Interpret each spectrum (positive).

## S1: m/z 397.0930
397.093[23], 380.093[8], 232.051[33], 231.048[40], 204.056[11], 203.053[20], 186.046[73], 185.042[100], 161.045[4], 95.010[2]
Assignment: Likely formula C15H19NO10 ([M+Na]+, ion C15H19NNaO10+). The selected precursor is its M+1 isotope peak. Observed at 121 s.

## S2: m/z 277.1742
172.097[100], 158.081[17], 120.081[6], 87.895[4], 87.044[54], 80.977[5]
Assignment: Ion formula probably C12H25N2O5+. Observed at 134 s.
Peak assignments: 87.044 C4H7O2+ | 120.081 C8H10N+ | 158.081 C7H12NO3+ | 172.097 C8H14NO3+

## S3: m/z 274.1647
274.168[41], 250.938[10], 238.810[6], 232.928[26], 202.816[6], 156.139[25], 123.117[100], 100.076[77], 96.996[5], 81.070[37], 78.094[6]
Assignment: Likely formula C13H23NO5 ([M+H]+, ion C13H24NO5+). Observed at 147 s.
Candidates for C13H23NO5 [M+H]+, with the chance of each: CC1(C)CC(OC(=O)CCC(=O)O)CC(C)(C)N1O (28%) | CC(C(=O)O)C(=O)OC1CC(C)(C)N(O)C(C)(C)C1 (9%) | CC1(C)CCC(OC(=O)CCC(=O)O)C(C)(C)N1O (5%) | CC1(C)CC(O)CC(C)(C)N1OC(=O)CCC(=O)O (4%) | 1-O-ethyl 2-O-(1-hydroxy-2,2,6,6-tetramethylpiperidin-4-yl), CCOC(=O)C(=O)OC1CC(C)(C)N(O)C(C)(C)C1 (4%) | something else (50%)
Peak assignments: 81.070 C6H9+ | 100.076 C5H10NO+ | 123.117 C9H15+ | 156.139 C9H18NO+ | 274.168 C13H24NO5+ (precursor)

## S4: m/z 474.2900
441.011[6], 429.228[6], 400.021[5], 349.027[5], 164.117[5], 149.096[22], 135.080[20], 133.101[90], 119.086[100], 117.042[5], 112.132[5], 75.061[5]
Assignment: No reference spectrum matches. No formula scored well. By mass alone: 133.101 C10H13+, 119.086 C9H11+. Observed at 302 s.

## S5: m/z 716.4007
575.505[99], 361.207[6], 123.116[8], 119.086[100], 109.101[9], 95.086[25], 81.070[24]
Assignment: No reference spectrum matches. No formula scored well. By mass alone: 123.116 C9H15+, 119.086 C9H11+, 109.101 C8H13+, 95.086 C7H11+, 81.070 C6H9+. Observed at 356 s.

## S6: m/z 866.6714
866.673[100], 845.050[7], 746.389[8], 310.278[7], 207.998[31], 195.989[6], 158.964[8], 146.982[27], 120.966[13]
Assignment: The ion is C48H93NNaO10+. Another ion of the same compound would help confirm this. Observed at 462 s.

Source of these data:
Source: Zea mays, Bacillus subtilis
Instrument: Q-Exactive
Preparation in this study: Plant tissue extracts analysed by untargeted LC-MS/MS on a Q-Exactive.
Material: root
Time: time point T4
Title: Corn Time Laps II
Keywords: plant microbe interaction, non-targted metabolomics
